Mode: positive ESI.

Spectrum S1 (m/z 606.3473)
227.1276 / 9999 C12H19O4+
189.1120 / 5029 C9H17O4+
401.2165 / 5000 C20H33O8+
125.0962 / 4836
213.1120 / 4577 C11H17O4+
383.2059 / 4065 C20H31O7+
97.1016 / 3015 C7H13+
415.2321 / 2585 C21H35O8+
83.0861 / 2442 C6H11+
175.0964 / 2259 C8H15O4+
553.2999 / 2082 C29H45O10+ loss of 2 H2O + NH3
397.2217 / 2071 C21H33O7+
571.3103 / 1913 C29H47O11+ loss of H2O + NH3
153.0909 / 1610
171.1014 / 1539 C9H15O3+
111.0807 / 1438 C7H11O+
157.0859 / 1417 C8H13O3+
245.1380 / 1374 C12H21O5+
228.1309 / 1365
402.2197 / 1205
139.0753 / 1075 C8H11O2+
384.2092 / 1000
107.0858 / 935 C8H11+
554.3033 / 831
535.2891 / 823 C29H43O9+ loss of H9NO3
365.1956 / 799
572.3135 / 747
416.2356 / 609
214.1152 / 594
231.1221 / 576 C11H19O5+
126.0995 / 522
398.2249 / 504
135.0804 / 489
190.1154 / 468
536.2924 / 424
93.0703 / 423 C7H9+
Tentative composition C29H52NO12+. Observed at 4.8 min.

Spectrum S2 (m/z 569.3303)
569.3294 / 9999 C28H50NaO10+ (precursor)
125.0962 / 2593
409.2191 / 1957 C20H34NaO7+
227.1274 / 1853 C12H19O4+
97.1016 / 1625 C7H13+
381.2246 / 1567 C19H34NaO6+
189.1121 / 1444 C9H17O4+
107.0858 / 1235 C8H11+
83.0860 / 862 C6H11+
183.1000 / 861 C8H16NaO3+
181.1221 / 850 C11H17O2+
153.0909 / 738
211.0941 / 721 C9H16NaO4+
95.0860 / 688 C7H11+
81.0705 / 678 C6H9+
93.0702 / 655 C7H9+
123.0806 / 622
109.1014 / 602 C8H13+
79.0548 / 593 C6H7+
99.0445 / 574 C5H7O2+
111.0806 / 569 C7H11O+
143.1067 / 550 C8H15O2+
95.0495 / 531 C6H7O+
410.2218 / 501
135.0804 / 452
109.0650 / 444 C7H9O+
139.0753 / 442 C8H11O2+
213.1118 / 430 C11H17O4+
171.1035 / 428
133.1010 / 402
119.0856 / 401 C9H11+
121.1012 / 400
97.0652 / 391 C6H9O+
382.2274 / 380
175.0984 / 378
83.0497 / 364 C5H7O+
C28H50NaO10+; most likely C28H50O10 as [M+Na]+. No structure assigned. Another ion of the same compound would help confirm this. Observed at 4.7 min.

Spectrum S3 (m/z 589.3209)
227.1276 / 9999 C12H19O4+
125.0962 / 5717
189.1120 / 5371 C9H17O4+
213.1120 / 4392 C11H17O4+
401.2166 / 4091 C20H33O8+
97.1016 / 3601 C7H13+
383.2059 / 3366 C20H31O7+
83.0861 / 2817 C6H11+
175.0965 / 2256 C8H15O4+
415.2322 / 2026 C21H35O8+
153.0909 / 1979
397.2218 / 1882 C21H33O7+
553.3004 / 1770 C29H45O10+ loss of 2 H2O
245.1379 / 1639 C12H21O5+
171.1014 / 1594 C9H15O3+
111.0807 / 1525 C7H11O+
157.0859 / 1477 C8H13O3+
228.1310 / 1340
139.0753 / 1271 C8H11O2+
571.3104 / 1246 C29H47O11+ loss of H2O
107.0858 / 1166 C8H11+
402.2197 / 971
535.2896 / 939 C29H43O9+ loss of 3 H2O
384.2095 / 871
365.1955 / 854 C20H29O6+
554.3030 / 674
214.1154 / 640
135.0804 / 610
416.2359 / 584
190.1153 / 576
572.3138 / 569
79.0548 / 523 C6H7+
398.2249 / 522
126.0996 / 519
231.1222 / 515 C11H19O5+
93.0704 / 487 C7H9+
Tentative composition C29H49O12+. Observed at 4.8 min.

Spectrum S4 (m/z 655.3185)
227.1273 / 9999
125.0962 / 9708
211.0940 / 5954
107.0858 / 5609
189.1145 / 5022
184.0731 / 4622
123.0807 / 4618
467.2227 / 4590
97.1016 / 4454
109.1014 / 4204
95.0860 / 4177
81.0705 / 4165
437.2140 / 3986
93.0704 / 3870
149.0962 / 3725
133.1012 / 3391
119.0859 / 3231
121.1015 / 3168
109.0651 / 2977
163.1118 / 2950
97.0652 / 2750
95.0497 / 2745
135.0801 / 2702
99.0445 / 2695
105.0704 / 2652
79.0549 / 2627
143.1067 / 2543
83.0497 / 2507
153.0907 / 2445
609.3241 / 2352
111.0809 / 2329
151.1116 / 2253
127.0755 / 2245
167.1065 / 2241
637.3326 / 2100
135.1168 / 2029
Low-mass fragments fit 163.1118 C11H15O+, 143.1067 C8H15O2+, 135.1168 C10H15+, 127.0755 C7H11O2+, 119.0859 C9H11+, 111.0809 C7H11O+, 109.1014 C8H13+, 109.0651 C7H9O+, 107.0858 C8H11+, 105.0704 C8H9+, 99.0445 C5H7O2+, 97.1016 C7H13+, 97.0652 C6H9O+, 95.0860 C7H11+, 95.0497 C6H7O+, 93.0704 C7H9+, 83.0497 C5H7O+, 81.0705 C6H9+, 79.0549 C6H7+. Observed at 4.7 min.

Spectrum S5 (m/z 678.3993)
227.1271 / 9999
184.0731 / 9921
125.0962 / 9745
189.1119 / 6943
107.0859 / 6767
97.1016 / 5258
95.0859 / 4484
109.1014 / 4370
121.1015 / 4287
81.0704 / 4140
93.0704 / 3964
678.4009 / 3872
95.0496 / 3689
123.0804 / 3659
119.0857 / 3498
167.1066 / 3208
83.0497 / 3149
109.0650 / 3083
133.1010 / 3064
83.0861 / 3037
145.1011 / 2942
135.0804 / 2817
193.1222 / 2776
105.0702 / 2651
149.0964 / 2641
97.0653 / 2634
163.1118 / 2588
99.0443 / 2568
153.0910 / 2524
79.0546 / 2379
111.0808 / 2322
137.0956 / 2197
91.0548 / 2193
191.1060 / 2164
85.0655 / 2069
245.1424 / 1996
Low-mass fragments fit 163.1118 C11H15O+, 145.1011 C11H13+, 119.0857 C9H11+, 111.0808 C7H11O+, 109.1014 C8H13+, 109.0650 C7H9O+, 107.0859 C8H11+, 105.0702 C8H9+, 99.0443 C5H7O2+, 97.1016 C7H13+, 97.0653 C6H9O+, 95.0859 C7H11+, 95.0496 C6H7O+, 93.0704 C7H9+, 91.0548 C7H7+, 85.0655 C5H9O+, 83.0861 C6H11+, 83.0497 C5H7O+, 81.0704 C6H9+, 79.0546 C6H7+. Often a marker: 91.0548 (benzyl or tropylium); isomers are possible. Formula candidates: C40H56NO8+ (100% of fragment height). Observed at 4.7 min.

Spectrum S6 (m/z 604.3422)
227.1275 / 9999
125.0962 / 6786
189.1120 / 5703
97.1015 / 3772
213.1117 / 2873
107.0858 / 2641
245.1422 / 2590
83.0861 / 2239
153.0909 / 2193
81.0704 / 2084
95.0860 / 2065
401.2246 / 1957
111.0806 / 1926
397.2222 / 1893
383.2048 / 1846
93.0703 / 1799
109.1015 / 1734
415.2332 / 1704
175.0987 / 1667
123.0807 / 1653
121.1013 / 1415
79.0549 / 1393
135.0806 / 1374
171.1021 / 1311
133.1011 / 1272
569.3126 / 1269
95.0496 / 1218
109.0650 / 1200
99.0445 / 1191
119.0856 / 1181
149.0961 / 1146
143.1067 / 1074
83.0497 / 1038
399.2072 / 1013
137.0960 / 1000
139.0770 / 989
Tentative composition C30H51O12+. Observed at 4.7 min.

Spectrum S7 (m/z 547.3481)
125.0962 / 9999
189.1120 / 7861 C9H17O4+
97.1016 / 6464 C7H13+
387.2373 / 5195 C20H35O7+
369.2268 / 2693 C20H33O6+
359.2426 / 2337 C19H35O6+
227.1276 / 2279 C12H19O4+
107.0858 / 2234 C8H11+
245.1381 / 2217 C12H21O5+
143.1066 / 2187 C8H15O2+
83.0861 / 1778 C6H11+
217.1432 / 1764 C11H21O4+
388.2407 / 1415
171.1015 / 1351 C9H15O3+
79.0548 / 1344 C6H7+
529.3370 / 1310 C28H49O9+ loss of H2O
153.0909 / 1119
511.3258 / 1039 C28H47O8+ loss of 2 H2O
126.0995 / 1012
81.0704 / 940 C6H9+
199.1327 / 935 C11H19O3+
190.1154 / 876
360.2457 / 669
370.2304 / 637
530.3406 / 604
267.1952 / 593 C16H27O3+
135.0805 / 565
98.1050 / 531
285.2061 / 467 C16H29O4+
512.3307 / 452
95.0860 / 404 C7H11+
83.0498 / 373
109.1015 / 373
228.1311 / 356
341.2325 / 343
246.1410 / 315
C28H51O10+; most likely C28H50O10 as [M+H]+. No structure assigned. Observed at 4.7 min.

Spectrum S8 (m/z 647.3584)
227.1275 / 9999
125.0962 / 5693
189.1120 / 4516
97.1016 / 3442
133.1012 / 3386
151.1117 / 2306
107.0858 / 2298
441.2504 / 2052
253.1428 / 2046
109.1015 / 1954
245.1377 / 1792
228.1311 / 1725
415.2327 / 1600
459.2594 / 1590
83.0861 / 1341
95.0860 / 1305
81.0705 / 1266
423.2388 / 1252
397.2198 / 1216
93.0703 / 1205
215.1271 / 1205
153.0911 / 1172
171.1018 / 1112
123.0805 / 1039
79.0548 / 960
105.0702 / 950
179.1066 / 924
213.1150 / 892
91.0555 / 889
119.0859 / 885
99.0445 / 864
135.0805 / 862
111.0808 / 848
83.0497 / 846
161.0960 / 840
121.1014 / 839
Low-mass fragments fit 171.1018 C9H15O3+, 151.1117 C10H15O+, 119.0859 C9H11+, 111.0808 C7H11O+, 109.1015 C8H13+, 107.0858 C8H11+, 105.0702 C8H9+, 99.0445 C5H7O2+, 97.1016 C7H13+, 95.0860 C7H11+, 93.0703 C7H9+, 83.0861 C6H11+, 83.0497 C5H7O+, 81.0705 C6H9+, 79.0548 C6H7+. Observed at 4.7 min.

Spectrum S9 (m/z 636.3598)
227.1276 / 9999 C12H19O4+
125.0962 / 7260
189.1121 / 6840 C9H17O4+
97.1016 / 5527 C7H13+
415.2325 / 4536 C21H35O8+
107.0858 / 2578 C8H11+
123.0807 / 2353
397.2220 / 2296 C21H33O7+
95.0860 / 2126 C7H11+
83.0861 / 1867 C6H11+
151.0752 / 1608 C9H11O2+
171.1018 / 1515 C9H15O3+
81.0704 / 1477 C6H9+
93.0703 / 1431 C7H9+
245.1376 / 1431 C12H21O5+
79.0548 / 1421 C6H7+
109.1015 / 1361 C8H13+
228.1309 / 1359
153.0909 / 1308
357.1903 / 1265 C18H29O7+
135.0804 / 1249
416.2358 / 1186
111.0808 / 1142 C7H11O+
105.0702 / 1055 C8H9+
184.0730 / 1037 C9H12O4+•
95.0496 / 914 C6H7O+
119.0857 / 910 C9H11+
121.1014 / 905
109.0653 / 881 C7H9O+
169.0862 / 853 C9H13O3+
143.1065 / 840 C8H15O2+
149.0960 / 831
99.0445 / 806 C5H7O2+
97.0654 / 788 C6H9O+
398.2257 / 724
190.1155 / 717
C30H54NO13+; most likely C30H50O13 as [M+NH4]+. No structure assigned. Observed at 4.7 min.

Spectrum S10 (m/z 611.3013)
611.3026 / 9999 C29H48NaO12+ (precursor)
423.1978 / 1726 C20H32NaO8+
211.0939 / 1601 C9H16NaO4+
437.2137 / 928 C21H34NaO8+
227.1275 / 851 C12H19O4+
197.0784 / 727 C8H14NaO4+
125.0962 / 657
424.2010 / 468
213.1119 / 421 C11H17O4+
97.1016 / 390 C7H13+
189.1120 / 386 C9H17O4+
83.0861 / 313 C6H11+
107.0858 / 280 C8H11+
438.2174 / 254
111.0807 / 240 C7H11O+
175.0961 / 181 C8H15O4+
95.0860 / 172 C7H11+
109.1014 / 160 C8H13+
149.0961 / 154
212.0976 / 149
123.0807 / 142
81.0704 / 139 C6H9+
135.0806 / 137
93.0703 / 134 C7H9+
99.0444 / 131 C5H7O2+
109.0651 / 123 C7H9O+
133.1013 / 120
121.1013 / 119
228.1311 / 109
171.1011 / 107 C9H15O3+
157.0856 / 106 C8H13O3+
143.1065 / 103 C8H15O2+
83.0495 / 97 C5H7O+
163.1116 / 88 C11H15O+
95.0496 / 88 C6H7O+
105.0702 / 86 C8H9+
Tentative composition C29H48NaO12+. Observed at 4.8 min.

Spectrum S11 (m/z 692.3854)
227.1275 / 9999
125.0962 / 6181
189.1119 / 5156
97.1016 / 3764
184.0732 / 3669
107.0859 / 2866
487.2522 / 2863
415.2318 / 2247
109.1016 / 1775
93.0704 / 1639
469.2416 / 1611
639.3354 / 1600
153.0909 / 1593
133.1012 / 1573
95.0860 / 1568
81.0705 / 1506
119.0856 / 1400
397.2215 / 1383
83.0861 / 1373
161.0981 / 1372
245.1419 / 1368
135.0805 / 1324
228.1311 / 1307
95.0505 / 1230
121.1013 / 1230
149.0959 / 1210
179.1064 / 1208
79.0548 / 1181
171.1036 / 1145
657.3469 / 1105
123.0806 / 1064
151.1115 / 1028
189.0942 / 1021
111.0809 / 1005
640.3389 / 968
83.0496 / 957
Losses from the precursor: H2O + NH3 to 657.3469. Formula candidates: C33H58NO14+ (96% of fragment height). If right, neutral C33H54O14, [M+NH4]+. If C33H58NO14+: peaks explained: 657.3469 C33H53O13+, 639.3354 C33H51O12+, 487.2522 C24H39O10+, 469.2416 C24H37O9+, 415.2318 C21H35O8+, 397.2215 C21H33O7+, 227.1275 C12H19O4+, 189.1119 C9H17O4+, 179.1064 C11H15O2+, 151.1115 C10H15O+, 119.0856 C9H11+, 111.0809 C7H11O+, 109.1016 C8H13+, 107.0859 C8H11+, 97.1016 C7H13+, 95.0860 C7H11+, 93.0704 C7H9+, 83.0861 C6H11+, 83.0496 C5H7O+, 81.0705 C6H9+, 79.0548 C6H7+. Observed at 4.7 min.

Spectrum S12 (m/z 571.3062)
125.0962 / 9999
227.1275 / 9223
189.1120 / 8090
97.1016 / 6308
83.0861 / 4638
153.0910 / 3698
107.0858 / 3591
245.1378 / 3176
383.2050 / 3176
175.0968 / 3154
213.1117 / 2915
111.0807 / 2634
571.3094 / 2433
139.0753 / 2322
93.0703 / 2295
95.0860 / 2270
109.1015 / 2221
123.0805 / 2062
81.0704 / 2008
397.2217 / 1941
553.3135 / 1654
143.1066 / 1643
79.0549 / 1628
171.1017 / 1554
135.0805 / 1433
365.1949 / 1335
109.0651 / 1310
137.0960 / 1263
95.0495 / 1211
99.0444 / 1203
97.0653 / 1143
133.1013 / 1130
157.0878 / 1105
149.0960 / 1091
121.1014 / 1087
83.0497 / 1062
Low-mass fragments fit 171.1017 C9H15O3+, 143.1066 C8H15O2+, 137.0960 C9H13O+, 111.0807 C7H11O+, 109.1015 C8H13+, 109.0651 C7H9O+, 107.0858 C8H11+, 99.0444 C5H7O2+, 97.1016 C7H13+, 97.0653 C6H9O+, 95.0860 C7H11+, 95.0495 C6H7O+, 93.0703 C7H9+, 83.0861 C6H11+, 83.0497 C5H7O+, 81.0704 C6H9+, 79.0549 C6H7+. Formula candidates: C27H48NaO11+ (97% of fragment height). Observed at 4.8 min.

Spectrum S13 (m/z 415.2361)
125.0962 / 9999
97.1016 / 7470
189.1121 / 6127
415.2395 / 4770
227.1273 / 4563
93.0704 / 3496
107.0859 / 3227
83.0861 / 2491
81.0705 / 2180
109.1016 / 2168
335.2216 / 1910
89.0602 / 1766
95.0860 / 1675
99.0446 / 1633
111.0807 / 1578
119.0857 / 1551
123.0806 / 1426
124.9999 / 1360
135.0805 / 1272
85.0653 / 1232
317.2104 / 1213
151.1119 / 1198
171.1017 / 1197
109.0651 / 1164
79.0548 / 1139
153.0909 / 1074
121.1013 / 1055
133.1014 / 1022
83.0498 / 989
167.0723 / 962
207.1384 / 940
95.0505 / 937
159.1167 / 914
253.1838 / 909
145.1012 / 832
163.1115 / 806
Low-mass fragments fit 171.1017 C9H15O3+, 159.1167 C12H15+, 151.1119 C10H15O+, 145.1012 C11H13+, 119.0857 C9H11+, 111.0807 C7H11O+, 109.1016 C8H13+, 109.0651 C7H9O+, 107.0859 C8H11+, 99.0446 C5H7O2+, 97.1016 C7H13+, 95.0860 C7H11+, 93.0704 C7H9+, 89.0602 C4H9O2+, 85.0653 C5H9O+, 83.0861 C6H11+, 83.0498 C5H7O+, 81.0705 C6H9+, 79.0548 C6H7+. Often a marker: 89.0602 (polyethylene glycol unit); isomers are possible. Observed at 4.8 min.

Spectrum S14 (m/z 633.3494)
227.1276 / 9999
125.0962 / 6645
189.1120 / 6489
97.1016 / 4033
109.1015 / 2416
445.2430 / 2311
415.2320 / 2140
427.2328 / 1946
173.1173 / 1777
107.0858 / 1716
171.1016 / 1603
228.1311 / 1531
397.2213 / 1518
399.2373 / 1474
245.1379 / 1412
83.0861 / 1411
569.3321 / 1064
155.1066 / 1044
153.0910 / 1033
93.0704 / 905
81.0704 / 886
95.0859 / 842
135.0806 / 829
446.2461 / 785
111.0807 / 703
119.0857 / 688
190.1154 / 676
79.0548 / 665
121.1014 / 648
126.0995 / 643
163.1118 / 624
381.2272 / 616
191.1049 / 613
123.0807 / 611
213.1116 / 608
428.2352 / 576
Formula candidates: C31H53O13+ (96% of fragment height). If right, neutral C31H52O13, [M+H]+. If C31H53O13+: fragment formulas: 569.3321 C30H49O10+, 445.2430 C22H37O9+, 427.2328 C22H35O8+, 415.2320 C21H35O8+, 399.2373 C21H35O7+, 397.2213 C21H33O7+, 381.2272 C21H33O6+, 245.1379 C12H21O5+, 227.1276 C12H19O4+, 213.1116 C11H17O4+, 189.1120 C9H17O4+, 173.1173 C9H17O3+, 171.1016 C9H15O3+, 163.1118 C11H15O+, 155.1066 C9H15O2+, 119.0857 C9H11+, 111.0807 C7H11O+, 109.1015 C8H13+, 107.0858 C8H11+, 97.1016 C7H13+, 95.0859 C7H11+, 93.0704 C7H9+, 83.0861 C6H11+, 81.0704 C6H9+, 79.0548 C6H7+. Observed at 4.7 min.

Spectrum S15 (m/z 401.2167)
83.0861 / 9999 C6H11+
125.0962 / 9267
401.2194 / 8168 C20H33O8+ (precursor)
97.1016 / 6689 C7H13+
175.0967 / 6254 C8H15O4+
189.1120 / 5703 C9H17O4+
111.0807 / 5659 C7H11O+
227.1274 / 5248 C12H19O4+
213.1116 / 4082 C11H17O4+
107.0859 / 3664 C8H11+
201.1120 / 3567 C10H17O4+
129.0547 / 3166 C6H9O3+
111.0442 / 2715 C6H7O2+
93.0703 / 2680 C7H9+
157.0878 / 2212
81.0705 / 2158 C6H9+
95.0860 / 2153 C7H11+
99.0444 / 2033 C5H7O2+
101.0601 / 1963 C5H9O2+
109.1015 / 1938 C8H13+
147.0670 / 1789
183.1019 / 1774 C10H15O3+
85.0654 / 1698 C5H9O+
133.1012 / 1698
193.1250 / 1535
139.0756 / 1494 C8H11O2+
171.1037 / 1385
175.1132 / 1367
79.0549 / 1341 C6H7+
211.1321 / 1285 C12H19O3+
151.1118 / 1273 C10H15O+
123.0806 / 1255
135.0804 / 1238
121.1013 / 1218
105.0702 / 1212 C8H9+
383.2052 / 1153 C20H31O7+ loss of H2O
The ion is C20H33O8+. A better scan would help confirm this. Observed at 4.8 min.

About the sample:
Listed for the study as a whole: Homo sapiens, environmental samples
Instrument: Orbitrap (Q-Exactive)
Preparation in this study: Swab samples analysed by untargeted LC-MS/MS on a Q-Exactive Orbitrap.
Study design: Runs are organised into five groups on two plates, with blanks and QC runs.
Material: swab
